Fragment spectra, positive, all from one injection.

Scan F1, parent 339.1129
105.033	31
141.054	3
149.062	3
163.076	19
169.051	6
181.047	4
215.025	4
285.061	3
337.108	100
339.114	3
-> [M+Na]+ of C18H18O5; best candidate, uncertain: Diethylene glycol dibenzoate, O=C(OCCOCCOC(=O)c1ccccc1)c1ccccc1. What was isolated is the M+2 isotope of that ion. RT 1.9 min.

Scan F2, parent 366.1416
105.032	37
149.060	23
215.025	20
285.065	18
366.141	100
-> Tentative composition C20H22NaO5+. What was isolated is the M+1 isotope of that ion. RT 1.8 min.

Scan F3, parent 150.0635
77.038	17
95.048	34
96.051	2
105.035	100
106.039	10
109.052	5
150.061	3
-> Composition C9H9O2+; not identified further. What was isolated is the M+1 isotope of that ion. RT 1.7 min.

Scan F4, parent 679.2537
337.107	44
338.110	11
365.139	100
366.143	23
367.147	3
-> Candidate ion formulas, none certain: C40H39O10+ 0.19. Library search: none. RT 1.9 min.

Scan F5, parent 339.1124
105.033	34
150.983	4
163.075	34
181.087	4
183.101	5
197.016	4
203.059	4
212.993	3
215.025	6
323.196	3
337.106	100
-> [M+Na]+ of C18H18O5; best candidate, uncertain: Diethylene glycol dibenzoate, O=C(OCCOCCOC(=O)c1ccccc1)c1ccccc1. What was isolated is the M+2 isotope of that ion. RT 1.3 min.

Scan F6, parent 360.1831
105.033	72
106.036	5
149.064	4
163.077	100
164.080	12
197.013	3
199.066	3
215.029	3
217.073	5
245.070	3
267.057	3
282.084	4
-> [M+NH4]+ of C20H22O5; best candidate, uncertain: Di(propylene glycol) dibenzoate, CC(COCC(C)OC(=O)c1ccccc1)OC(=O)c1ccccc1. RT 1.2 min.
Fragment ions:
- 163.077 C10H11O2+
- 105.033 C7H5O+
Structure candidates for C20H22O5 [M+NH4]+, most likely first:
- Di(propylene glycol) dibenzoate, CC(COCC(C)OC(=O)c1ccccc1)OC(=O)c1ccccc1 0.62
- 2-(2-benzoyloxypropoxy)propyl benzoate, CC(COC(=O)c1ccccc1)OCC(C)OC(=O)c1ccccc1 0.14
- 2-(1-benzoyloxypropan-2-yloxy)propyl benzoate, CC(COC(=O)c1ccccc1)OC(C)COC(=O)c1ccccc1 0.06
- 3-(3-benzoyloxypropoxy)propyl benzoate, O=C(OCCCOCCCOC(=O)c1ccccc1)c1ccccc1 0.04
- none of these 0.14

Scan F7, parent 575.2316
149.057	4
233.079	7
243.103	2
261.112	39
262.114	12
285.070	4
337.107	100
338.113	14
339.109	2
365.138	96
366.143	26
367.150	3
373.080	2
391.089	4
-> Likely formula C31H36O9 ([M+Na]+, ion C31H36NaO9+). This scan alone may not settle the call. RT 1.4 min.
Fragment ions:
- 149.057 C7H10NaO2+

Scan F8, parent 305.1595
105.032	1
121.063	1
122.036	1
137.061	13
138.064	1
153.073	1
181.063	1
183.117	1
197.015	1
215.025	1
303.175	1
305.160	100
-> Likely Hexaethylene glycol, OCCOCCOCCOCCOCCOCCO (C12H26O7, [M+Na]+). This ion alone may not settle the call. RT 2.1 min.
Fragment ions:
- 305.160 C12H26NaO7+ precursor
- 137.061 C8H9O2+

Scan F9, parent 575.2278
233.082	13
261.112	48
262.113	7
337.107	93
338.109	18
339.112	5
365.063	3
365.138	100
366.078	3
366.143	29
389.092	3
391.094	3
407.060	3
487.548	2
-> Likely formula C31H36O9 ([M+Na]+, ion C31H36NaO9+). RT 1.8 min.

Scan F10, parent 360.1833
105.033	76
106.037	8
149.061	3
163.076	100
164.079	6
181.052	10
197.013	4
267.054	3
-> [M+NH4]+ of C20H22O5; best candidate, uncertain: Di(propylene glycol) dibenzoate, CC(COCC(C)OC(=O)c1ccccc1)OC(=O)c1ccccc1. Class: Benzene and substituted derivatives. RT 1.8 min.
Fragment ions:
- 163.076 C10H11O2+
- 105.033 C7H5O+
Structure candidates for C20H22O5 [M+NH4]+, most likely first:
- Di(propylene glycol) dibenzoate, CC(COCC(C)OC(=O)c1ccccc1)OC(=O)c1ccccc1 0.62
- 2-(2-benzoyloxypropoxy)propyl benzoate, CC(COC(=O)c1ccccc1)OCC(C)OC(=O)c1ccccc1 0.14
- 2-(1-benzoyloxypropan-2-yloxy)propyl benzoate, CC(COC(=O)c1ccccc1)OC(C)COC(=O)c1ccccc1 0.06
- 3-(3-benzoyloxypropoxy)propyl benzoate, O=C(OCCCOCCCOC(=O)c1ccccc1)c1ccccc1 0.04
- none of these 0.14

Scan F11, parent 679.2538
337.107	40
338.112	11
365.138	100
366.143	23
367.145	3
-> Candidate ion formulas, none certain: C40H39O10+ 0.17. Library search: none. RT 1.3 min.

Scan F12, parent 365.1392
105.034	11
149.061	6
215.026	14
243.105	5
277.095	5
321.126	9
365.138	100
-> Tentative composition C20H22NaO5+. This scan alone may not settle the call. RT 2.0 min.

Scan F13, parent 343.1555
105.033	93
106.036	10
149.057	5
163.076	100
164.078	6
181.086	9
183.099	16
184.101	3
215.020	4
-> [M+H]+ of C20H22O5; best candidate, uncertain: Di(propylene glycol) dibenzoate, CC(COCC(C)OC(=O)c1ccccc1)OC(=O)c1ccccc1. RT 1.1 min.
Fragment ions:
- 181.086 C10H13O3+
- 163.076 C10H11O2+
- 105.033 C7H5O+
Structure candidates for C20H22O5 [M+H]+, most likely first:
- Di(propylene glycol) dibenzoate, CC(COCC(C)OC(=O)c1ccccc1)OC(=O)c1ccccc1 0.59
- 2-(2-benzoyloxypropoxy)propyl benzoate, CC(COC(=O)c1ccccc1)OCC(C)OC(=O)c1ccccc1 0.11
- 3-(3-benzoyloxypropoxy)propyl benzoate, O=C(OCCCOCCCOC(=O)c1ccccc1)c1ccccc1 0.10
- 2-(1-benzoyloxypropan-2-yloxy)propyl benzoate, CC(COC(=O)c1ccccc1)OC(C)COC(=O)c1ccccc1 0.09
- none of these 0.11

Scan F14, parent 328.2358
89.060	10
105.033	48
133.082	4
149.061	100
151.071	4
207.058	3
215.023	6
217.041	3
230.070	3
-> Small ions: 89.060 C4H9O2+. Formula: undetermined. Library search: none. RT 2.1 min.

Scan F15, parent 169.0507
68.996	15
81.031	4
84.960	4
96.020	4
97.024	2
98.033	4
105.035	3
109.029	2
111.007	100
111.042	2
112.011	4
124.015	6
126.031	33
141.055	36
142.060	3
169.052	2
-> [M+H]+ of C8H8O4; best candidate, uncertain: 2,6-Dimethoxyquinone, COC1=CC(=O)C=C(OC)C1=O. RT 1.8 min.
Fragment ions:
- 141.055 C7H9O3+ (CO lost)
- 111.007 C5H3O3+ (C3H6O lost)
- 68.996 C3HO2+
Structure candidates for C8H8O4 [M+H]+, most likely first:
- 2,6-Dimethoxyquinone, COC1=CC(=O)C=C(OC)C1=O 0.60
- 2,5-Dimethoxy-1,4-benzoquinone, COC1=CC(=O)C(OC)=CC1=O 0.14
- 4,5-dimethoxycyclohexa-3,5-diene-1,2-dione, COC1=CC(=O)C(=O)C=C1OC 0.05
- 3,5-dimethoxycyclohexa-3,5-diene-1,2-dione, COC1=CC(=O)C(=O)C(OC)=C1 0.04
- none of these 0.17

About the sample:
Source: Homo sapiens
Instrument: maXis
Preparation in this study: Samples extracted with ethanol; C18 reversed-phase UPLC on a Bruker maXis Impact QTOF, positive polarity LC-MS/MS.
Method: C18 RP-UPLC maXis Impact positive mode
Clinical group: healthy late preterm infant
Material: feces
Repository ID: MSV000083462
